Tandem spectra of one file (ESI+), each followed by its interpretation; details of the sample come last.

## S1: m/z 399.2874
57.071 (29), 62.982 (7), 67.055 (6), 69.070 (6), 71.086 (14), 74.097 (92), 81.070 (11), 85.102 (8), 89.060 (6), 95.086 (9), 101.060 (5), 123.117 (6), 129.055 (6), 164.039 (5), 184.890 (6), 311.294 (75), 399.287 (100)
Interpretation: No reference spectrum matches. No confident formula. Fragments with one fitting formula: 129.055 C6H9O3+, 123.117 C9H15+, 101.060 C5H9O2+, 95.086 C7H11+, 89.060 C4H9O2+, 85.102 C6H13+, 81.070 C6H9+, 69.070 C5H9+. Elutes at 10.2 min.

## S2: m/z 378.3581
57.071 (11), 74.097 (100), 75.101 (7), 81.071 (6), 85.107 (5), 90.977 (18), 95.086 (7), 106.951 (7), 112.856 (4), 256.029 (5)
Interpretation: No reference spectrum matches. No confident formula. Fragments with one fitting formula: 95.086 C7H11+, 74.097 C4H12N+. Elutes at 10.3 min.

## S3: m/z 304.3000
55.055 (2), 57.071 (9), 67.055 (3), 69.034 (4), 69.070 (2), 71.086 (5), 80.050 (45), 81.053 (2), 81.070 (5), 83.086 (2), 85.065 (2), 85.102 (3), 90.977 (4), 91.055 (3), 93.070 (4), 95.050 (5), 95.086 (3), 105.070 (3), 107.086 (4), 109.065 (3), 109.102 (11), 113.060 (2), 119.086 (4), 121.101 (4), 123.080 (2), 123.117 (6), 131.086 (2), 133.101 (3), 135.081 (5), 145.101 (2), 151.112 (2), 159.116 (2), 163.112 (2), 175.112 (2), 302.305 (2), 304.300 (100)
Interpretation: Likely Cetylpyridinium, CCCCCCCCCCCCCCCC[n+]1ccccc1 or a close isomer (C21H38N, [M]+). Class: Pyridines and derivatives. Confidence 0.79. Elutes at 10.4 min.
Structure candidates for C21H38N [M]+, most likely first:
0.79 Cetylpyridinium, CCCCCCCCCCCCCCCC[n+]1ccccc1
0.21 none of these
Peaks:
304.300 = C21H38N+ (precursor)
133.101 = C10H13+
123.117 = C9H15+
121.101 = C9H13+
119.086 = C9H11+
109.102 = C8H13+
107.086 = C8H11+
105.070 = C8H9+
95.086 = C7H11+
93.070 = C7H9+
91.055 = C7H7+
85.102 = C6H13+
83.086 = C6H11+
81.070 = C6H9+
80.050 = C5H6N+
71.086 = C5H11+
69.070 = C5H9+
67.055 = C5H7+
57.071 = C4H9+
55.055 = C4H7+

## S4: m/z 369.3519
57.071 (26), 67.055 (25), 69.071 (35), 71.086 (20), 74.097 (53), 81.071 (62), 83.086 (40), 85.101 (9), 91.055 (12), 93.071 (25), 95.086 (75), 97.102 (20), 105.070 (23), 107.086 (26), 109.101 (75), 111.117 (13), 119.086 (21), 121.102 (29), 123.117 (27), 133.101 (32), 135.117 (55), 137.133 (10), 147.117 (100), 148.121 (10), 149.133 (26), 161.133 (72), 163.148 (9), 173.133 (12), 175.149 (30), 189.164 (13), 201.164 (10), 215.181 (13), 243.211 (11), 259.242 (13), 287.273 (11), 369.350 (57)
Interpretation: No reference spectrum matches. No confident formula. Fragments with one fitting formula: 173.133 C13H17+, 163.148 C12H19+, 161.133 C12H17+, 149.133 C11H17+, 147.117 C11H15+, 137.133 C10H17+, 135.117 C10H15+, 133.101 C10H13+, 123.117 C9H15+, 121.102 C9H13+, 119.086 C9H11+, 111.117 C8H15+, 109.101 C8H13+, 107.086 C8H11+, 105.070 C8H9+, 97.102 C7H13+, 95.086 C7H11+, 85.101 C6H13+. Elutes at 10.5 min.

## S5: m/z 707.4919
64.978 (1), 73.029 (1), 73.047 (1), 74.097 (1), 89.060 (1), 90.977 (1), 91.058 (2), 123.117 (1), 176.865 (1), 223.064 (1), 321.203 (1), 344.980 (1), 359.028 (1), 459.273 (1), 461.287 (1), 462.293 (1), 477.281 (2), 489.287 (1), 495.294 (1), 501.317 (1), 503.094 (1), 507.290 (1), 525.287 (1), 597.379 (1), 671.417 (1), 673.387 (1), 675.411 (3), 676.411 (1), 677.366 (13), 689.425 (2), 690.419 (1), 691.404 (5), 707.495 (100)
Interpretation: Tentative composition C35H72NaO12+. This ion alone may not settle the call. Elutes at 10.6 min.

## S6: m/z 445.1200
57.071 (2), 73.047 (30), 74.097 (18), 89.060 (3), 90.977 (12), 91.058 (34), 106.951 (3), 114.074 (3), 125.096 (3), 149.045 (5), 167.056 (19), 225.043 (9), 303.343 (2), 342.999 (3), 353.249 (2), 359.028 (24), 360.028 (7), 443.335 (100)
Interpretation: Tentative composition C20H26KN2O5S+. Some main peaks are unassigned, so the spectrum may be mixed. Elutes at 10.6 min.

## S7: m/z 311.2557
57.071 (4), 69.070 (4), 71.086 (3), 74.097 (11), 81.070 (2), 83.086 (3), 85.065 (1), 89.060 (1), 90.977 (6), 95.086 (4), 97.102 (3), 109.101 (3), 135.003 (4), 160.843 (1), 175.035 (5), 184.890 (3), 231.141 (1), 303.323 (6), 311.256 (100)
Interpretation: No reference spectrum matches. No confident formula. Fragments with one fitting formula: 109.101 C8H13+, 97.102 C7H13+, 95.086 C7H11+, 89.060 C4H9O2+, 85.065 C5H9O+, 83.086 C6H11+, 81.070 C6H9+, 71.086 C5H11+, 69.070 C5H9+. Elutes at 10.7 min.

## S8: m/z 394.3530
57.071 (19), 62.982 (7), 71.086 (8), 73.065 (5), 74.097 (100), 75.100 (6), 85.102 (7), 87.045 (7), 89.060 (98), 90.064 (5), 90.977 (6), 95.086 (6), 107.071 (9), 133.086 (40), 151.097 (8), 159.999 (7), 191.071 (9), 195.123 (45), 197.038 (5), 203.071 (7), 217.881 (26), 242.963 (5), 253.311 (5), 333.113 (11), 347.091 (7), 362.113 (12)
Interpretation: Tentative composition C21H48NO5+. This ion alone may not settle the call. Confidence 0.85. Elutes at 10.8 min.
Peaks:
195.123 = C8H19O5+
151.097 = C6H15O4+
107.071 = C4H11O3+
95.086 = C7H11+
87.045 = C4H7O2+
85.102 = C6H13+
73.065 = C4H9O+
71.086 = C5H11+
57.071 = C4H9+

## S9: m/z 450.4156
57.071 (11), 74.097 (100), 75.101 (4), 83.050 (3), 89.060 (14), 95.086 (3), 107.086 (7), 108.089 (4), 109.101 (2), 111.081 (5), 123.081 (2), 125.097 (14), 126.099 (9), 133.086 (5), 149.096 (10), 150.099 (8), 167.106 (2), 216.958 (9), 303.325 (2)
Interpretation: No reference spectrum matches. No confident formula. Fragments with one fitting formula: 149.096 C10H13O+, 133.086 C6H13O3+, 125.097 C8H13O+, 107.086 C8H11+, 89.060 C4H9O2+. Elutes at 11.0 min.

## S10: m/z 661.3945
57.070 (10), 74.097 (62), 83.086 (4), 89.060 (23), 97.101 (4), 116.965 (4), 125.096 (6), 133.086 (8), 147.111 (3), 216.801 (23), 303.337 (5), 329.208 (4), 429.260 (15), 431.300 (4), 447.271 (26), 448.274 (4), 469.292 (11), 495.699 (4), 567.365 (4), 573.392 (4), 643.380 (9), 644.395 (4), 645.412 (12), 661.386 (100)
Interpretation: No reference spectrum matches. No confident formula. Fragments with one fitting formula: 133.086 C6H13O3+, 125.096 C8H13O+, 97.101 C7H13+, 83.086 C6H11+. Elutes at 11.0 min.

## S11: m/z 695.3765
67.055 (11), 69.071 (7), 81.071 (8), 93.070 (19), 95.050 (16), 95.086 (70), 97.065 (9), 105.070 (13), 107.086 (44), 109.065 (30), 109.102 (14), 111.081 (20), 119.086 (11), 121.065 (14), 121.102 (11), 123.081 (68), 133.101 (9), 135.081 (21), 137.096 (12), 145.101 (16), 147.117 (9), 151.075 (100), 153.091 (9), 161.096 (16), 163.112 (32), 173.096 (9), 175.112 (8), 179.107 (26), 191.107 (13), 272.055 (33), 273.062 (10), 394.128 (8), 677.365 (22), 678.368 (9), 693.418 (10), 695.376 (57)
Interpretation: Tentatively Monensin B, COC(C(C)C(=O)O)C(C)C1OC2(CCC(C)(C3CCC(C)(C4OC(C5OC(O)(CO)C(C)CC5C)CC4C)O3)O2)CC(O)C1C or a related isomer (C35H60O11, [M+K]+). This ion alone may not settle the call. Confidence 0.50. Elutes at 11.0 min.
Peaks:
695.376 = C35H60KO11+ (precursor)
191.107 = C12H15O2+
179.107 = C11H15O2+
175.112 = C12H15O+
173.096 = C12H13O+
163.112 = C11H15O+
161.096 = C11H13O+
153.091 = C9H13O2+
151.075 = C9H11O2+
147.117 = C11H15+
145.101 = C11H13+
137.096 = C9H13O+
135.081 = C9H11O+
133.101 = C10H13+
123.081 = C8H11O+
121.102 = C9H13+
121.065 = C8H9O+
119.086 = C9H11+
111.081 = C7H11O+
109.102 = C8H13+
109.065 = C7H9O+
107.086 = C8H11+
105.070 = C8H9+
97.065 = C6H9O+
95.086 = C7H11+
95.050 = C6H7O+
93.070 = C7H9+
81.071 = C6H9+
69.071 = C5H9+
67.055 = C5H7+

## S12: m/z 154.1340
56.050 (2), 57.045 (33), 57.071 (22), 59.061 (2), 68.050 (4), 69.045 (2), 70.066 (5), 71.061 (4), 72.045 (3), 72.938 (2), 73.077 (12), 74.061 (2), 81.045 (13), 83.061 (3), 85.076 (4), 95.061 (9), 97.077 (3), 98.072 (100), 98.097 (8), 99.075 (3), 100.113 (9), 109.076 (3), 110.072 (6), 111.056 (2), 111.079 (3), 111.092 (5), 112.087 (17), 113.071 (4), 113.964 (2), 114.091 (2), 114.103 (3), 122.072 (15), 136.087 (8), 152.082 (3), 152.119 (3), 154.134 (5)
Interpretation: C8H16N3+; most likely C8H15N3 as [M+H]+. No structure assigned. Confidence 0.90. Elutes at 11.1 min.
Peaks:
154.134 = C8H16N3+ (precursor)
112.087 = C5H10N3+ (C3H6 lost)
111.092 = C6H11N2+ (C2H5N lost)
110.072 = C5H8N3+ (C3H8 lost)
100.113 = C6H14N+ (C2H2N2 lost)
98.097 = C6H12N+ (C2H4N2 lost)
98.072 = C4H8N3+ (C4H8 lost)
95.061 = C5H7N2+ (C3H9N lost)
85.076 = C4H9N2+ (C4H7N lost)
81.045 = C4H5N2+ (C4H11N lost)
73.077 = C3H9N2+ (C5H7N lost)
71.061 = C3H7N2+ (C5H9N lost)
70.066 = C4H8N+ (C4H8N2 lost)
57.071 = C4H9+ (C4H7N3 lost)
57.045 = C2H5N2+ (C6H11N lost)

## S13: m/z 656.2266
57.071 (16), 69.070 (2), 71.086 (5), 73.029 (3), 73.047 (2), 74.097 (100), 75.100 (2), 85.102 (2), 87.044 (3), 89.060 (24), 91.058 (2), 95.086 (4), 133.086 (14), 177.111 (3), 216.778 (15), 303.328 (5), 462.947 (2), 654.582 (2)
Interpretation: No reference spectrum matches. No confident formula. Fragments with one fitting formula: 133.086 C6H13O3+, 89.060 C4H9O2+. Often a marker: 89.060 (polyethylene glycol unit); isomers are possible. Elutes at 11.2 min.

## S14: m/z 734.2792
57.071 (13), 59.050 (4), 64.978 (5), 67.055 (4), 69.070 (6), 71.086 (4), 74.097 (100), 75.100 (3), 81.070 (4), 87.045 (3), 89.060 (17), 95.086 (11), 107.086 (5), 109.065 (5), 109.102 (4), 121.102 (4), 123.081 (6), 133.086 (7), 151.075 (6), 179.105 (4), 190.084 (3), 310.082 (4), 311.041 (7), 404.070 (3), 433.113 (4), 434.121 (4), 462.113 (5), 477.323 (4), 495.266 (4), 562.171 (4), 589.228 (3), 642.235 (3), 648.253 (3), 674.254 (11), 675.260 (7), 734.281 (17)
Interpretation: Tentative composition C37H45NNaO13+. This ion alone may not settle the call. Confidence 0.83. Elutes at 11.3 min.
Peaks:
734.281 = C37H45NNaO13+ (precursor)
311.041 = C13H11O9+
151.075 = C9H11O2+
133.086 = C6H13O3+
123.081 = C8H11O+
109.065 = C7H9O+
107.086 = C8H11+
95.086 = C7H11+
89.060 = C4H9O2+
81.070 = C6H9+
74.097 = C4H12N+
69.070 = C5H9+
59.050 = C3H7O+
57.071 = C4H9+

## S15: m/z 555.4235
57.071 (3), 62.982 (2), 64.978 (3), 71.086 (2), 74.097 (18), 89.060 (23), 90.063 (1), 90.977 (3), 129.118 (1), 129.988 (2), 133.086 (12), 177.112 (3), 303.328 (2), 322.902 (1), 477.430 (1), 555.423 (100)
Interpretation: Tentatively CCCCCCCCC=CCCCCCCCCOCCOCCOCCOCCOCCOCCO or a related isomer (C30H60O7, [M+Na]+). This ion alone may not settle the call. Confidence 0.58. Elutes at 11.4 min.
Peaks:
555.423 = C30H60NaO7+ (precursor)
71.086 = C5H11+
57.071 = C4H9+

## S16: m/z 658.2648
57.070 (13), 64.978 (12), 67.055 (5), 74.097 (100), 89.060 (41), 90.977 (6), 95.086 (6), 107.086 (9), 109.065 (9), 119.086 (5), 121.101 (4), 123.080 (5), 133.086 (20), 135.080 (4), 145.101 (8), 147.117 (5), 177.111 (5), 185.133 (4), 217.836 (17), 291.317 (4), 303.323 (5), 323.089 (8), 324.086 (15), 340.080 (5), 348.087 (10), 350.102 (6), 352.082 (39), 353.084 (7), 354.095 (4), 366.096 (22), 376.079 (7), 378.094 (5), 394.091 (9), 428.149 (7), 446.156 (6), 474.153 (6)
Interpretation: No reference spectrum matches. No confident formula. Fragments with one fitting formula: 145.101 C11H13+, 133.086 C6H13O3+, 109.065 C7H9O+, 107.086 C8H11+, 95.086 C7H11+, 89.060 C4H9O2+. Often a marker: 133.086 (polyethylene glycol unit), 89.060 (polyethylene glycol unit); isomers are possible. Elutes at 11.6 min.

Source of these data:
Instrument: Q Exactive HF
Preparation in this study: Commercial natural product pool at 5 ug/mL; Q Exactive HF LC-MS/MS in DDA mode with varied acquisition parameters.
Dose: 5 ug/mL
Method: DDA, isolation window setting 4
Material: commercial natural products pool
Data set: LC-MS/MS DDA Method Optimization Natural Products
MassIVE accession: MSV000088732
